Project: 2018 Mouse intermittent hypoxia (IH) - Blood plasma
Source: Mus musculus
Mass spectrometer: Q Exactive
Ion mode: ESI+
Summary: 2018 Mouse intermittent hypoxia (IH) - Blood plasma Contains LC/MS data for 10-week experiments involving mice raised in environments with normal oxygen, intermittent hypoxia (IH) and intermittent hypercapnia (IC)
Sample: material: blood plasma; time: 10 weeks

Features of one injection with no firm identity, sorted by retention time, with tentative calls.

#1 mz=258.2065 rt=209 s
57.0703 8 C4H9+
95.0857 61 C7H11+
121.1015 9 C9H13+
123.0807 10 C8H11O+
147.1174 9 C11H15+
159.1017 11 C8H15O3+ loss of C6H13N
163.1480 7 C12H19+ loss of C2H9NO3
187.1486 11 C14H19+ loss of H9NO3
223.1690 10 C14H23O2+ loss of H2O + NH3
241.1993 100
Call: Ion formula probably C14H28NO3+. Confidence 0.81.

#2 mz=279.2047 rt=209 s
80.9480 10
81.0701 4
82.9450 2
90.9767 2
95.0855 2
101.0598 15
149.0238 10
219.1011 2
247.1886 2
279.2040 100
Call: By mass alone: 101.0598 C5H9O2+, 95.0855 C7H11+, 81.0701 C6H9+. No formula scored well. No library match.

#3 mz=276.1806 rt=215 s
81.0702 19 C6H9+
107.0860 10 C8H11+
121.1016 22 C9H13+
139.1123 19 C9H15O+
141.0915 8 C8H13O2+
163.1119 11 C11H15O+
181.1228 8 C11H17O2+ loss of C2H9NO3
227.1283 23 C12H19O4+ loss of CH7NO
245.1386 100 C12H21O5+ loss of CH5N
246.1418 11
Call: Ion formula probably C13H26NO5+. Confidence 0.82.

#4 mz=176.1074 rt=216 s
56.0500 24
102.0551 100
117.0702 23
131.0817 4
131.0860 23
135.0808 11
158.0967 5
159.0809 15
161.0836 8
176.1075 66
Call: Ion formula probably C11H14NO+.

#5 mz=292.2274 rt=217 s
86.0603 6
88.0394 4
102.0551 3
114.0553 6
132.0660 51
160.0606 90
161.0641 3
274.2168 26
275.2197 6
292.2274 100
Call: Ion formula probably C18H30NO2+. Much of the strong signal is not assigned to this ion.

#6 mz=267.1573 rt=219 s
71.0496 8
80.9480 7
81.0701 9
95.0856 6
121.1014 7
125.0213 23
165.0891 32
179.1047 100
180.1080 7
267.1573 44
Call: By mass alone: 95.0856 C7H11+, 81.0701 C6H9+, 71.0496 C4H7O+. Candidate ion formulas, none certain: C13H24NaO4+ 0.14. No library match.

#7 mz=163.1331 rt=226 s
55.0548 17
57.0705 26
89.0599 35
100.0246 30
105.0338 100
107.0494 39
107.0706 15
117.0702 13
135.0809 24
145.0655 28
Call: Likely formula C8H18O3 ([M+H]+, ion C8H19O3+). Much of the strong signal is not assigned to this ion.

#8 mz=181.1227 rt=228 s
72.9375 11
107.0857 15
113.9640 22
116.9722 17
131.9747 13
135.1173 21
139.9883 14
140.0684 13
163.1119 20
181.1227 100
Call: Composition C11H17O2+; not identified further.

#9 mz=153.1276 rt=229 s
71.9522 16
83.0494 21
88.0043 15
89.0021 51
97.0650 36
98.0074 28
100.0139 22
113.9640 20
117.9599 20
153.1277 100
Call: Composition C10H17O+; not identified further. Much of the strong signal is not assigned to this ion.

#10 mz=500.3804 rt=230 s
57.0340 7 C3H5O+
59.0496 100 C3H7O+
60.0530 4
115.0757 4 C6H11O2+
117.0913 45 C6H13O2+
175.1334 15 C9H19O3+
233.1752 4 C12H25O4+
Call: Likely PPG (8), CC(O)COC(C)COC(C)COC(C)COC(C)COC(C)COC(C)COC(C)CO (C24H50O9, [M+NH4]+). Confidence 0.72.
Chance of each structure for C24H50O9 [M+NH4]+: PPG (8), CC(O)COC(C)COC(C)COC(C)COC(C)COC(C)COC(C)COC(C)CO 0.72; CC(O)COC(C)COC(C)COC(C)COCC(C)OCC(C)OCC(C)OCC(C)O 0.06; none of these 0.22

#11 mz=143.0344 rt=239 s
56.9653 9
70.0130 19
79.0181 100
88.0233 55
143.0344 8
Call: Precursor loses CH2O2 + H2O to 79.0181. By mass alone: 79.0181 C5H3O+. No formula scored well. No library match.

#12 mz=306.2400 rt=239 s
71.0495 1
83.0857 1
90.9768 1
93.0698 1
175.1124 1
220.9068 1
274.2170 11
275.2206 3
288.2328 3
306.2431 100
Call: By mass alone: 93.0698 C7H9+, 83.0857 C6H11+, 71.0495 C4H7O+. No formula scored well. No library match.

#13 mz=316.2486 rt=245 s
81.0700 17 C6H9+
83.0857 8 C6H11+
85.0286 100 C4H5O2+
95.0857 14 C7H11+
107.0858 9 C8H11+
109.1014 10 C8H13+
139.0758 13 C8H11O2+
147.1175 8 C11H15+
298.2738 11
316.2487 46 precursor
Call: Ion formula probably C17H34NO4+. Confidence 0.85.

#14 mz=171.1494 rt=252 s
69.0702 15 C5H9+
72.0447 46 C3H6NO+ loss of C6H13N
83.0857 21 C6H11+ loss of C3H8N2O
88.9527 25
89.0710 69 C3H9N2O+ loss of C6H10
109.1015 8 C8H13+ loss of CH6N2O
130.0503 7
130.9669 9
148.9773 19
171.1494 100 precursor
Call: [M+H]+ of C9H18N2O; best candidate, uncertain: 3-Cyclohexyl-1,1-dimethylurea, CN(C)C(=O)NC1CCCCC1. Confidence 0.59.
Chance of each structure for C9H18N2O [M+H]+: 3-Cyclohexyl-1,1-dimethylurea, CN(C)C(=O)NC1CCCCC1 0.59; none of these 0.41

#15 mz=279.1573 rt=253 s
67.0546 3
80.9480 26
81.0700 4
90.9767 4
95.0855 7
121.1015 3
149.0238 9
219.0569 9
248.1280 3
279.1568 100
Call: Ion formula probably C14H24NaO4+. This ion alone may not settle the call.

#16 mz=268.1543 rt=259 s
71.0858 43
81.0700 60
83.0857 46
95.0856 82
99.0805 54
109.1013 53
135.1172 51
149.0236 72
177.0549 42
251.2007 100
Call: By mass alone: 135.1172 C10H15+, 109.1013 C8H13+, 99.0805 C6H11O+, 95.0856 C7H11+, 83.0857 C6H11+, 81.0700 C6H9+, 71.0858 C5H11+. No formula scored well. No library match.

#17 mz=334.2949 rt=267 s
57.0704 5 C4H9+
58.0655 5 C3H8N+
71.0494 6 C4H7O+
80.9481 13
81.0701 6 C6H9+
88.0757 6 C4H10NO+
242.2479 38 C15H32NO+ loss of C3H8O3
286.2744 15 C17H36NO2+ loss of CH4O2
317.2095 5
334.2957 100 precursor
Call: Likely formula C18H39NO4 ([M+H]+, ion C18H40NO4+). This scan alone may not settle the call. Confidence 0.85.
Chance of each structure for C18H39NO4 [M+H]+: CCCCCCCCCCCC[N+]([O-])(CCO)CCOCCO (in silico) 0.10; 3-[2,3-dihydroxypropyl(dodecyl)amino]propane-1,2-diol, CCCCCCCCCCCCN(CC(O)CO)CC(O)CO 0.09; none of these 0.81

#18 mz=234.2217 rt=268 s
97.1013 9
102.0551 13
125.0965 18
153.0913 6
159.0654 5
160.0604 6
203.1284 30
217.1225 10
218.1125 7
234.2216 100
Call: By mass alone: 97.1013 C7H13+. No formula scored well. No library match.

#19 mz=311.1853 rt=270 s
57.0704 18 C4H9+
81.0701 15 C6H9+
95.0855 19 C7H11+
209.1177 100 C12H17O3+
210.1206 15
237.1122 89 C13H17O4+ loss of C4H10O
238.1159 14
248.9007 20
255.1229 18 C13H19O5+ loss of C4H8
266.9107 14
Call: Likely formula C17H26O5 ([M+H]+, ion C17H27O5+). This scan alone may not settle the call. Confidence 0.82.

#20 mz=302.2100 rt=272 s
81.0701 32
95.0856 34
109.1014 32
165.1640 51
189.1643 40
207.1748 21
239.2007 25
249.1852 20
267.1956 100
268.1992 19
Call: By mass alone: 165.1640 C12H21+, 109.1014 C8H13+, 95.0856 C7H11+, 81.0701 C6H9+. No formula scored well. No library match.

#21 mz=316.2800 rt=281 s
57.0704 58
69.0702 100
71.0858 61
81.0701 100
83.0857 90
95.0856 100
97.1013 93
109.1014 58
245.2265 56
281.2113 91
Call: By mass alone: 109.1014 C8H13+, 97.1013 C7H13+, 95.0856 C7H11+, 83.0857 C6H11+, 81.0701 C6H9+, 71.0858 C5H11+, 69.0702 C5H9+, 57.0704 C4H9+. No formula scored well. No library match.

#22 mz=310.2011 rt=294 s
69.0702 21 C5H9+
81.0700 27 C6H9+
83.0857 22 C6H11+
95.0856 37 C7H11+
109.1015 20 C8H13+
117.0913 45 C6H13O2+
131.0860 93 C10H11+
203.1074 100
275.2009 31
293.2111 28
Call: Likely formula C17H24O4 ([M+NH4]+, ion C17H28NO4+). Confidence 1.00.

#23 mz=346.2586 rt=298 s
67.0546 24 C5H7+
81.0336 30 C5H5O+
81.0701 48 C6H9+
95.0492 99 C6H7O+
95.0856 42 C7H11+
109.1014 32 C8H13+
112.0997 100
151.0756 54 C9H11O2+
179.1434 31 C12H19O+
302.0199 32
Call: Ion formula probably C18H36NO5+. Confidence 0.78.

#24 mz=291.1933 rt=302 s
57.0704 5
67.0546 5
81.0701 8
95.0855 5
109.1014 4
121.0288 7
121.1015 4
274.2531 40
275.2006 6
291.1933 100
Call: By mass alone: 121.1015 C9H13+, 109.1014 C8H13+, 95.0855 C7H11+, 81.0701 C6H9+, 67.0546 C5H7+, 57.0704 C4H9+. No formula scored well. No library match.

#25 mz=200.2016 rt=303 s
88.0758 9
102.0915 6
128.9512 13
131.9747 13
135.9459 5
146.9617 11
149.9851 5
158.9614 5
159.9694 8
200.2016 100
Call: By mass alone: 102.0915 C5H12NO+, 88.0758 C4H10NO+. No formula scored well. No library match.

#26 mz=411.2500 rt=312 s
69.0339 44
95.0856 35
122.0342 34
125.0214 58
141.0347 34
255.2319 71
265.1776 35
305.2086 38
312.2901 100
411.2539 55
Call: Ion formula probably C21H40KO5+. This ion alone may not settle the call.

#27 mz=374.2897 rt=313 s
67.0547 54 C5H7+
69.0702 62 C5H9+
81.0701 88 C6H9+
83.0857 50 C6H11+
95.0856 100 C7H11+
109.1013 57 C8H13+
121.1015 62 C9H13+
265.2528 69 C18H33O+
279.2320 89 C18H31O2+ loss of C2H9NO3
339.2900 50
Call: Likely formula C20H36O5 ([M+NH4]+, ion C20H40NO5+). Confidence 0.84.

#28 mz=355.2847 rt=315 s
69.0698 21 C5H9+
71.0854 16 C5H11+
81.0696 24 C6H9+
83.0852 25 C6H11+
85.1008 14 C6H13+
95.0856 28 C7H11+
97.1013 25 C7H13+
109.1014 17 C8H13+
320.2560 100
355.2844 23 precursor
Call: Composition C21H39O4+; not identified further. Confidence 1.00.

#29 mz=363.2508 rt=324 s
57.0704 7 C4H9+
69.0702 6 C5H9+
81.0701 9 C6H9+
83.0857 7 C6H11+
95.0857 14 C7H11+
97.1012 6 C7H13+
109.1014 6 C8H13+
135.1172 5 C10H15+
322.2441 6
363.2509 100 precursor
Call: Likely formula C20H36O4 ([M+Na]+, ion C20H36NaO4+). This ion alone may not settle the call. Confidence 0.76.

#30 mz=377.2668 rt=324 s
57.0703 7 C4H9+
80.9481 14
81.0702 9 C6H9+
93.0368 6
95.0856 10 C7H11+
125.0214 11 C4H6NaO3+
153.0525 18 C6H10NaO3+
337.2347 7 C18H34NaO4+ loss of C3H4
343.2232 9
377.2667 100 precursor
Call: Ion formula probably C21H38NaO4+. Confidence 0.68.
